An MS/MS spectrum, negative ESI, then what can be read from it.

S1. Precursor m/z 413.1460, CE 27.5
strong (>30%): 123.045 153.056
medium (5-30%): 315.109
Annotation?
Main product ions: 315.109 C14H19O8-, 153.056 C8H9O3-, 123.045 C7H7O2-. Best ion formula, uncertain: C19H25O10-.

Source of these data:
Study organism: Coptis chinensis
Instrument: Q Exactive
Title: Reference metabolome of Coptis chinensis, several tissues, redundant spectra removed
